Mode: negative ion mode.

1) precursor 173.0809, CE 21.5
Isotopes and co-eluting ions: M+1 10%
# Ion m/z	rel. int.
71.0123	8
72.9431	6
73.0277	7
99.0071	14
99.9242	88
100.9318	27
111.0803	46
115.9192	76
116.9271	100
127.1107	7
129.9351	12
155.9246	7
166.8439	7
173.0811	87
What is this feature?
Likely inorganic or metal-containing ion. RT 3.3 min.

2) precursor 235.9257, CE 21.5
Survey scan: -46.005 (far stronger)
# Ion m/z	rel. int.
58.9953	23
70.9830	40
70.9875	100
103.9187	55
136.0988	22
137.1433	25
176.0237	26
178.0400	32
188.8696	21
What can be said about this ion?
Likely inorganic or metal-containing ion. A better scan would help confirm this. RT 3.3 min.

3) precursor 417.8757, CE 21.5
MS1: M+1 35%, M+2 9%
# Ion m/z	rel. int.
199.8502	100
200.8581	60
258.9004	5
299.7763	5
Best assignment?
Likely inorganic or metal-containing ion. RT 3.3 min.

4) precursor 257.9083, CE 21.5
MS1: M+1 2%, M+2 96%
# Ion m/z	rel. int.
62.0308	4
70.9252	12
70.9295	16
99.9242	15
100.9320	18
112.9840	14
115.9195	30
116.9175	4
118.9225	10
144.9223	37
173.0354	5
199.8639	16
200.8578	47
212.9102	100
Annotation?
Likely inorganic or metal-containing ion. RT 3.3 min.

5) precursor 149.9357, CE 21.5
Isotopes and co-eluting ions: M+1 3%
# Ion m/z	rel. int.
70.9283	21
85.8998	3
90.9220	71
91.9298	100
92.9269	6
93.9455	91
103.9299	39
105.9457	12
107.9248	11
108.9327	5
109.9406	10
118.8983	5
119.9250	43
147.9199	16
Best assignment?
Likely inorganic or metal-containing ion. RT 3.3 min.

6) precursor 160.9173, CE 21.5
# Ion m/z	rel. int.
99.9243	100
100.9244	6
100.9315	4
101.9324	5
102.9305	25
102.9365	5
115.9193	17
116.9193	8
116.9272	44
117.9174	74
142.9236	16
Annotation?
Likely inorganic or metal-containing ion. The spectrum may be mixed. RT 3.3 min.

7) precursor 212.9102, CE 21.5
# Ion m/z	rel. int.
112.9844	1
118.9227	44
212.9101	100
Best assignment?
Likely inorganic or metal-containing ion. RT 3.3 min.

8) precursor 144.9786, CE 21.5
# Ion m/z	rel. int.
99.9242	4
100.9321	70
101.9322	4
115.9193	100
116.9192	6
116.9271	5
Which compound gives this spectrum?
Likely inorganic or metal-containing ion. The spectrum may be mixed. RT 3.3 min.

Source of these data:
Sample origin: Solanum lycopersicum
Instrument: Thermo Q Exactive Plus Orbitrap
Method: C30 reversed phase, negative mode
Extract: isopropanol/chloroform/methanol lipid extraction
Treatment: hypoxia (48 h waterlogging)
Material: roots
Strain: Moneymaker
Project: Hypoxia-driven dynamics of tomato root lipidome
